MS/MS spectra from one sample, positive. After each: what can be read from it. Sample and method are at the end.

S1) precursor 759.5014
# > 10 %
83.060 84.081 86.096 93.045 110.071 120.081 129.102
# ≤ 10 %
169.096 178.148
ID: Candidate ion formulas, none certain: C38H72N4O9P+ (score 0.62, explains 95%). The first would be C38H71N4O9P as [M+H]+. Under C38H72N4O9P+: main product ions: 169.096 C8H13N2O2+, 129.102 C6H13N2O+, 120.081 C8H10N+, 110.071 C5H8N3+, 93.045 C5H5N2+, 86.096 C5H12N+, 84.081 C5H10N+, 83.060 C4H7N2+. The spectrum may be mixed. Elutes at 14.0 min. Energy setting: 50.

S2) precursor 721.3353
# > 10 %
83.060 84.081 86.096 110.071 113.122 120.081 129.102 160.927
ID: Fragments with one fitting formula: 129.102 C6H13N2O+, 120.081 C8H10N+, 110.071 C5H8N3+, 86.096 C5H12N+, 84.081 C5H10N+, 83.060 C4H7N2+. Often a marker: 120.081 (phenylalanine immonium), 110.071 (histidine immonium), 86.096 (leucine or isoleucine immonium); isomers are possible. The spectrum may be mixed. Elutes at 14.1 min. Energy setting: 50.

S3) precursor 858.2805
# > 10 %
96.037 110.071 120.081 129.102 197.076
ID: Fragments with one fitting formula: 129.102 C6H13N2O+, 110.071 C5H8N3+. Often a marker: 110.071 (histidine immonium); isomers are possible. Elutes at 14.0 min. Energy setting: 50.

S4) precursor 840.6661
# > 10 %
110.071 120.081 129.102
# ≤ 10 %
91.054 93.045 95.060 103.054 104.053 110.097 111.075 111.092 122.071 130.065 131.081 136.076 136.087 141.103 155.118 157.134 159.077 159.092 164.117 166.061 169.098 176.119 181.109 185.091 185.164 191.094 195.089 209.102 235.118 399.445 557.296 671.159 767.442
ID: Fragments with one fitting formula: 141.103 C7H13N2O+, 136.076 C8H10NO+, 129.102 C6H13N2O+, 120.081 C8H10N+, 110.071 C5H8N3+, 93.045 C5H5N2+. Often a marker: 120.081 (phenylalanine immonium), 110.071 (histidine immonium); isomers are possible. The spectrum may be mixed. Elutes at 14.0 min. Energy setting: 50.

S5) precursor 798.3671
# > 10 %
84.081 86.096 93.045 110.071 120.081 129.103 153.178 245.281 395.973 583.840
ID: Fragments with one fitting formula: 120.081 C8H10N+, 110.071 C5H8N3+, 93.045 C5H5N2+, 86.096 C5H12N+, 84.081 C5H10N+. Often a marker: 120.081 (phenylalanine immonium), 110.071 (histidine immonium), 86.096 (leucine or isoleucine immonium); isomers are possible. The spectrum may be mixed. Elutes at 14.0 min. Energy setting: 50.

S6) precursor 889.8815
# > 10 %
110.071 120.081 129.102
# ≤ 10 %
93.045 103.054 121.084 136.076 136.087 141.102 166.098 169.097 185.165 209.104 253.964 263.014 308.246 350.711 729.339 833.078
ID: Fragments with one fitting formula: 141.102 C7H13N2O+, 129.102 C6H13N2O+, 120.081 C8H10N+, 110.071 C5H8N3+, 93.045 C5H5N2+. Often a marker: 120.081 (phenylalanine immonium), 110.071 (histidine immonium); isomers are possible. The spectrum may be mixed. Elutes at 14.0 min. Energy setting: 50.

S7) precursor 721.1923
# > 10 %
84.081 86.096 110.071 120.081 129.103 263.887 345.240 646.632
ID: Fragments with one fitting formula: 120.081 C8H10N+, 110.071 C5H8N3+, 86.096 C5H12N+, 84.081 C5H10N+. Often a marker: 120.081 (phenylalanine immonium), 110.071 (histidine immonium), 86.096 (leucine or isoleucine immonium); isomers are possible. The spectrum may be mixed. Elutes at 14.0 min. Energy setting: 50.

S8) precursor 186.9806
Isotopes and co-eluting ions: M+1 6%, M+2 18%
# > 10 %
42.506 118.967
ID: Reads as inorganic or metal-containing ion. A better scan would help confirm this. Elutes at 14.0 min. Energy setting: 50.

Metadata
Species: Homo sapiens (uninfected)
MS platform: Thermo Orbitrap Exploris 240
Time: 12 h
Treatment: vehicle (DMSO)
Material: red blood cells
Health: uninfected
This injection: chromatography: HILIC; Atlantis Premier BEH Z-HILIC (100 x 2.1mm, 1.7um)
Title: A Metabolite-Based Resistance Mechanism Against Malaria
